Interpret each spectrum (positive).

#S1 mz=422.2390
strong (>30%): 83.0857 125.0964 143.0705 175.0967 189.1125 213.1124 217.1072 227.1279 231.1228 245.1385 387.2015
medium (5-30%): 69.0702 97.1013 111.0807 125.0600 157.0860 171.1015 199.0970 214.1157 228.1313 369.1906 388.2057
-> Ion formula probably C19H36NO9+. RT = 219 s

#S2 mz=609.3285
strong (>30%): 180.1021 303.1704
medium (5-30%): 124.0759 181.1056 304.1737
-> Ion formula probably C33H45N4O7+. RT = 219 s

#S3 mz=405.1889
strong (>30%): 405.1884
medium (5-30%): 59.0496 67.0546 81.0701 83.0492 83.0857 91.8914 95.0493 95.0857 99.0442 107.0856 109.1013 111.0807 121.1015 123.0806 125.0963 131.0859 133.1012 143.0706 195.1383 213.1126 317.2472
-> Ion formula probably C20H30NaO7+. RT = 220 s

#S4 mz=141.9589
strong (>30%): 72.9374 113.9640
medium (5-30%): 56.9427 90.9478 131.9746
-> Reads as inorganic or metal-containing ion. RT = 221 s

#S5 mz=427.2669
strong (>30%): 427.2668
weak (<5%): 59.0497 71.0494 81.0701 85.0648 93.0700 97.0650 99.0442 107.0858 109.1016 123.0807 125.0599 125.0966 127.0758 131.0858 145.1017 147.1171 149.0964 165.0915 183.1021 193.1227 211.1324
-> Candidate ion formulas, none certain: C21H40NaO7+ (96% of fragment height). By mass alone: 165.0915 C10H13O2+, 127.0758 C7H11O2+, 99.0442 C5H7O2+, 81.0701 C6H9+, 59.0497 C3H7O+. RT = 221 s

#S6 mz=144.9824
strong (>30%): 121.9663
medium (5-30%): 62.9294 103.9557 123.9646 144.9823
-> Reads as inorganic or metal-containing ion. RT = 221 s

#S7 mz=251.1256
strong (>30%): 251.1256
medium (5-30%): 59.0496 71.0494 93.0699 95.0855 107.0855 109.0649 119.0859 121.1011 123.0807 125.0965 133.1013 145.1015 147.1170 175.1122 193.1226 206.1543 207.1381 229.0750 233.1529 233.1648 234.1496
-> Tentatively the lipid FA 12:2;O2 (C12H20O4, [M+Na]+). This ion alone may not settle the call. RT = 222 s

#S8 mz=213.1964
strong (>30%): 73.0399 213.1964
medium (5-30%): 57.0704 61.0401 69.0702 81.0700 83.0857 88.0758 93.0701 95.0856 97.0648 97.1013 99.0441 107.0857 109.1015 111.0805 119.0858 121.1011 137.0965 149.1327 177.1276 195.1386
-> C12H25N2O+; most likely C12H24N2O as [M+H]+. No structure assigned. RT = 222 s.
Structure candidates for C12H24N2O [M+H]+, most likely first: C=CCCCCCCCCCNC(N)=O (in silico) 20%; something else 80%

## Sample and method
Organism or sample type: Homo sapiens
Instrument: Q Exactive
Study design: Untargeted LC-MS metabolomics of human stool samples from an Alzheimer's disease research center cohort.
This injection: material: stool
Data set: U19 Stanford ADRC Samples
